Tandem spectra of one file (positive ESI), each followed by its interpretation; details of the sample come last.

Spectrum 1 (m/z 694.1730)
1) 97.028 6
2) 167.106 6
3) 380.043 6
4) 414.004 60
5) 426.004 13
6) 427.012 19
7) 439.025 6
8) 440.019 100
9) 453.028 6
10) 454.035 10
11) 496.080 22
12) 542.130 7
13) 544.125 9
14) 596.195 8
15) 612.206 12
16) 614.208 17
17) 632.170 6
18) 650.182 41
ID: Precursor loses CO2 to 650.182. Fragments with one fitting formula: 97.028 C5H5O2+. RT 270 s.

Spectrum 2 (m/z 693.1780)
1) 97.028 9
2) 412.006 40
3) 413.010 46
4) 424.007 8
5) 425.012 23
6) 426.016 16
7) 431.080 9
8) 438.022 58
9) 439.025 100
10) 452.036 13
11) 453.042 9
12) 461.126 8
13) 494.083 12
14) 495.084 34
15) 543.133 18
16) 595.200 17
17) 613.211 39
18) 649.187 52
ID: Precursor loses CO2 to 649.187, H3PO4 to 595.200. RT 271 s.

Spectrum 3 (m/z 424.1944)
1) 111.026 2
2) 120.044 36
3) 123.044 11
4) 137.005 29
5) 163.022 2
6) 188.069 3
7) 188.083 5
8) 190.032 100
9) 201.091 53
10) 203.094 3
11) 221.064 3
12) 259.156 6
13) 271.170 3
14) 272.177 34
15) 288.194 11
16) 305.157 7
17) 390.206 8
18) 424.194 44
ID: Tentative formulas, best first: C25H30NO3S+ (score 0.85, explains 95%). If right, neutral C25H29NO3S, [M+H]+. Assuming C25H30NO3S+: assigned ions: 390.206 C25H28NO3+, 305.157 C18H25O2S+, 288.194 C18H26NO2+, 201.091 C13H13O2+, 190.032 C10H8NOS+, 137.005 C7H5OS+, 123.044 C7H7O2+, 120.044 C7H6NO+. RT 274 s.

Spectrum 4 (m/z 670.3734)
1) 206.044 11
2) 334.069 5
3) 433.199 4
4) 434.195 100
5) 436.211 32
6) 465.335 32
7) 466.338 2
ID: Tentative formulas, best first: C41H52NO7+ (score 0.26, explains 93%). RT 276 s.

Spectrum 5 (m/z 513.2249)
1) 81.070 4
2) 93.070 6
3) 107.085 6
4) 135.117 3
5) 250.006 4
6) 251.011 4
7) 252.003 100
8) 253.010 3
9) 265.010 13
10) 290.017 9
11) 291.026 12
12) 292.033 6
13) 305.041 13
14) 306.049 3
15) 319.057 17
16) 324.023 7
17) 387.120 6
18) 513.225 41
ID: Ion formula probably C30H34NaO6+. Confidence 0.54. RT 278 s.
Peak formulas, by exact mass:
93.070: C7H9+
107.085: C8H11+
291.026: C15H8NaO5+
305.041: C16H10NaO5+
319.057: C17H12NaO5+
387.120: C22H20NaO5+
513.225: C30H34NaO6+ (precursor)

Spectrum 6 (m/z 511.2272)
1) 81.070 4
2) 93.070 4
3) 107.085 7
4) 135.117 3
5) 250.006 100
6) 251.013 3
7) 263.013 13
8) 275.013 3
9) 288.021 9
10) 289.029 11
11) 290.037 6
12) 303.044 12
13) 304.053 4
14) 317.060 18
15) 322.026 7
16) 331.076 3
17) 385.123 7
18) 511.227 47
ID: Fragments with one fitting formula: 107.085 C8H11+. Tentative formulas, best first: C24H35N2O10+ (score 0.11, explains 93%). RT 279 s.

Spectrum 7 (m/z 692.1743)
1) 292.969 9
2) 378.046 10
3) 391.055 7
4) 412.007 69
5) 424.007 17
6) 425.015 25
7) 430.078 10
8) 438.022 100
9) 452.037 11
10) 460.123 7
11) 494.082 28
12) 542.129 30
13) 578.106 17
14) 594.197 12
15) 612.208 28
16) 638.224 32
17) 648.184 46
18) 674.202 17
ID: Precursor loses CO2 to 648.184, H3PO4 to 594.197. RT 282 s.

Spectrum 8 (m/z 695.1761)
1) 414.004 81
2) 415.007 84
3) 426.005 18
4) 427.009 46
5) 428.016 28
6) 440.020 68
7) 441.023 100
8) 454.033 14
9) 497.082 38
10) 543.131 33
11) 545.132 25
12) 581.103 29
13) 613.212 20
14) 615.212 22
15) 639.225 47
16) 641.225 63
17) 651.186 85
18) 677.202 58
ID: Precursor loses CO2 to 651.186. RT 282 s.

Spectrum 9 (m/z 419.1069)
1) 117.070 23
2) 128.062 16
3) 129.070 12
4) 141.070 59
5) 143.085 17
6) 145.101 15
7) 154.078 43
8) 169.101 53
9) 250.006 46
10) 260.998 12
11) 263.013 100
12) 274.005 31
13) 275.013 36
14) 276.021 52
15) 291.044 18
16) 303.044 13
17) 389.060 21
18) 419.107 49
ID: Fragments with one fitting formula: 169.101 C13H13+, 145.101 C11H13+, 143.085 C11H11+, 141.070 C11H9+, 129.070 C10H9+, 117.070 C9H9+. Tentative formulas, best first: C19H19N2O9+ (score 0.09, explains 100%). RT 283 s.

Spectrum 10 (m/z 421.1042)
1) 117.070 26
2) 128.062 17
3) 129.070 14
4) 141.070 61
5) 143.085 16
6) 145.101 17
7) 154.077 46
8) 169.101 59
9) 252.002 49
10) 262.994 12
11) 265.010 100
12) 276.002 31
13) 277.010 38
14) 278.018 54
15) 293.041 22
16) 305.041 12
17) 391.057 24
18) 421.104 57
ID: Fragments with one fitting formula: 169.101 C13H13+, 145.101 C11H13+, 143.085 C11H11+, 141.070 C11H9+, 129.070 C10H9+, 117.070 C9H9+. Tentative formulas, best first: C20H22O8P+ (score 0.33, explains 100%); C21H22ClO7+ (score 0.32, explains 100%). RT 283 s.

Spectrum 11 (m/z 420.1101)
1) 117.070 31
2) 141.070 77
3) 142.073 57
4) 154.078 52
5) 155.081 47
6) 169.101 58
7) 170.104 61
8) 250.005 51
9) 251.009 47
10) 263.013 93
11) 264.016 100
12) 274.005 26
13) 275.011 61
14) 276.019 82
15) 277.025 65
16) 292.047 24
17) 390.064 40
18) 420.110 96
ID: Reads as metal adduct ion. Confidence 0.59. RT 283 s.

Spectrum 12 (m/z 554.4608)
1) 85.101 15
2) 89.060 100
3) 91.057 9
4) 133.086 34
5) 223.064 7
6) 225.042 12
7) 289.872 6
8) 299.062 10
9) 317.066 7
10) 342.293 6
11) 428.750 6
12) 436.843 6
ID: Tentatively CCCCCCCCCCCCCCCOCCOCCOCCOCCOCCOCCOCCO or a related isomer (C29H60O8, [M+NH4]+). Class: Organooxygen compounds. Confidence 0.50. RT 284 s.
Chance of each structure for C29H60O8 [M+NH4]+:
CCCCCCCCCCCCCCCOCCOCCOCCOCCOCCOCCOCCO 0.42
other 0.58
Peak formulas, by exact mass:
85.101: C6H13+

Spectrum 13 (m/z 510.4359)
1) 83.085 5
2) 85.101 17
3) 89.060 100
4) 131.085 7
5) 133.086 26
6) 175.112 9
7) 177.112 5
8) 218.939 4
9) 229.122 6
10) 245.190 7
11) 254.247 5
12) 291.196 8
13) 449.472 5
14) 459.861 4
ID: Tentatively CCCCCCCCCCCCCCCOCCOCCOCCOCCOCCOCCO or a related isomer (C27H56O7, [M+NH4]+). Confidence 0.51. RT 285 s.
Chance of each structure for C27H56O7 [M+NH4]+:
CCCCCCCCCCCCCCCOCCOCCOCCOCCOCCOCCO 0.34
other 0.66
Peak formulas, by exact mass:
83.085: C6H11+
85.101: C6H13+
131.085: C10H11+
175.112: C12H15O+
245.190: C17H25O+
254.247: C16H32NO+

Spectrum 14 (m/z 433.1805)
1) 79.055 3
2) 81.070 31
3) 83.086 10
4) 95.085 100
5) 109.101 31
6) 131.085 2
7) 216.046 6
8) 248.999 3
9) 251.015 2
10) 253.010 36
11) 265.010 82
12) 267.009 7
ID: Fragments with one fitting formula: 109.101 C8H13+, 95.085 C7H11+, 83.086 C6H11+, 81.070 C6H9+. RT 286 s.

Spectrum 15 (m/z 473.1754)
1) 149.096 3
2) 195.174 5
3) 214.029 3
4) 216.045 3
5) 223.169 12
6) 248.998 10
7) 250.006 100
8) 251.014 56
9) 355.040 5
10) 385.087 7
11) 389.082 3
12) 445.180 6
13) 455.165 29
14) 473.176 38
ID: Precursor loses H2O to 455.165. Tentative formulas, best first: C20H29N2O11+ (score 0.60, explains 96%). If right, neutral C20H28N2O11, [M+H]+. Assuming C20H29N2O11+: fragments: 455.165 C20H27N2O10+, 445.180 C19H29N2O10+, 385.087 C15H17N2O10+, 248.998 C6H5N2O9+, 223.169 C14H23O2+, 195.174 C13H23O+. RT 287 s.

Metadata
Sample origin: Pseudomonas
Mass spectrometer: Q Exactive
Method: collision energy 40
Fraction: 21
Dataset: Fractions Pseudomonas
Keywords: Bioactivity guided fractionation
MassIVE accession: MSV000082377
